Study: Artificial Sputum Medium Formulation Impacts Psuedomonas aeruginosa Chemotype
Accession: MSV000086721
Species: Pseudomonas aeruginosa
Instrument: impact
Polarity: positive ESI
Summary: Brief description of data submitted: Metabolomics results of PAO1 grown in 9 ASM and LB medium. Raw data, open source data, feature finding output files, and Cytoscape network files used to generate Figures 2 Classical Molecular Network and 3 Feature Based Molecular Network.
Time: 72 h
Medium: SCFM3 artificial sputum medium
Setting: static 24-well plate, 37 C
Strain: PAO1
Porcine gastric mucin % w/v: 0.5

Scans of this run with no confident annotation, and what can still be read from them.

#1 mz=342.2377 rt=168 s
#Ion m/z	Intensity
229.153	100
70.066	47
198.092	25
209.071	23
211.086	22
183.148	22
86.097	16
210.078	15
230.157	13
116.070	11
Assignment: [M+H]+ of C17H31N3O4; probably diprotin A, CCC(C)C(N)C(=O)N1CCCC1C(=O)NC(C(=O)O)C(C)CC or a near isomer. Likely class: Carboxylic acids and derivatives.
Annotated peaks: m/z 229.153 C11H21N2O3+; m/z 183.148 C10H19N2O+; m/z 116.070 C5H10NO2+; m/z 86.097 C5H12N+; m/z 70.066 C4H8N+
Chance of each structure for C17H31N3O4 [M+H]+: 0.34 diprotin A, CCC(C)C(N)C(=O)N1CCCC1C(=O)NC(C(=O)O)C(C)CC; 0.09 Ile-Pro-Leu, CCC(C)C(N)C(=O)N1CCCC1C(=O)NC(CC(C)C)C(=O)O; 0.07 Leu-Pro-Ile, CCC(C)C(NC(=O)C1CCCN1C(=O)C(N)CC(C)C)C(=O)O; 0.03 CCC(C)C(N)C(=O)N1CCCC1C(=O)NC(C(=O)OC)C(C)C (in silico); 0.47 other

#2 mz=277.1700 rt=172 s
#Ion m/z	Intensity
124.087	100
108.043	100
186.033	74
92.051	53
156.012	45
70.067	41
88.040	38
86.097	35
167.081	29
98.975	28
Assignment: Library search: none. No formula scored well. Low-mass fragments fit 88.040 C3H6NO2+, 86.097 C5H12N+.

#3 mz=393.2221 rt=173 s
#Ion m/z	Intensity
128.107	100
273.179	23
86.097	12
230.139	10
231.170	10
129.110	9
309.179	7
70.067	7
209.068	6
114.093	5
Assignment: Tentative composition C17H33N2O8+.
Annotated peaks: m/z 309.179 C16H25N2O4+ (CH8O4 lost); m/z 273.179 C13H25N2O4+; m/z 231.170 C11H23N2O3+; m/z 230.139 C11H20NO4+; m/z 128.107 C7H14NO+; m/z 86.097 C5H12N+

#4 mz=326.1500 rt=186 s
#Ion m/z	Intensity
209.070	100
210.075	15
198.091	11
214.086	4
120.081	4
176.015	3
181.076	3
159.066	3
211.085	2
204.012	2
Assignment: C18H20N3O3+; most likely C18H19N3O3 as [M+H]+. No structure assigned. This scan alone may not settle the call.
Annotated peaks: m/z 214.086 C13H12NO2+; m/z 209.070 C13H9N2O+; m/z 198.091 C13H12NO+

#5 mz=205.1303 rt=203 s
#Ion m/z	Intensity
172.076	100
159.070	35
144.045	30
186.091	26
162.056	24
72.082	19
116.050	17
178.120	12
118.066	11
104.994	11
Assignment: Tentative composition C10H18N2NaO+. This ion alone may not settle the call. Much of the strong signal is not assigned to this ion.

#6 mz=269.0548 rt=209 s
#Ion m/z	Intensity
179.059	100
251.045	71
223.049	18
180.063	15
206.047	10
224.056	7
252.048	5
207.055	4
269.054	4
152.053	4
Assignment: Likely Phenazine-1,6-dicarboxylic acid, O=C(O)c1cccc2nc3c(C(=O)O)cccc3nc12 (C14H8N2O4, [M+H]+). Likely class: Diazanaphthalenes.
Annotated peaks: m/z 269.054 precursor; m/z 223.049 C13H7N2O2+ (CH2O2 lost); m/z 207.055 C13H7N2O+ (CH2O3 lost); m/z 179.059 C12H7N2+ (C2H2O4 lost)
Chance of each structure for C14H8N2O4 [M+H]+: 0.78 Phenazine-1,6-dicarboxylic acid, O=C(O)c1cccc2nc3c(C(=O)O)cccc3nc12; 0.22 other

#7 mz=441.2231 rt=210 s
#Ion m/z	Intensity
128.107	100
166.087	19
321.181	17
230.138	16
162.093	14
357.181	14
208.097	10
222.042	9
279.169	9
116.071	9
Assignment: C21H33N2O8+; most likely C21H32N2O8 as [M+H]+. No structure assigned. Likely class: Carboxylic acids and derivatives.
Annotated peaks: m/z 357.181 C20H25N2O4+ (CH8O4 lost); m/z 321.181 C17H25N2O4+; m/z 279.169 C15H23N2O3+; m/z 230.138 C11H20NO4+; m/z 208.097 C11H14NO3+; m/z 166.087 C9H12NO2+; m/z 128.107 C7H14NO+; m/z 116.071 C5H10NO2+
Chance of each structure for C21H32N2O8 [M+H]+: 0.11 CC(C)CC(NC1OC(CO)C(O)C(O)C1O)C(=O)NC(Cc1ccccc1)C(=O)O (in silico); 0.89 other

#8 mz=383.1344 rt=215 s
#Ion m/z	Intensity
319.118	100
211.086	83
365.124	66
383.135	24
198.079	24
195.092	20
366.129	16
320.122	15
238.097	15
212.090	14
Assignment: Tentative composition C19H19N4O5+.
Annotated peaks: m/z 383.135 precursor; m/z 365.124 C19H17N4O4+ (H2O lost); m/z 319.118 C18H15N4O2+ (CH2O2 + H2O lost); m/z 238.097 C14H12N3O+; m/z 211.086 C13H11N2O+; m/z 198.079 C12H10N2O+•; m/z 195.092 C13H11N2+
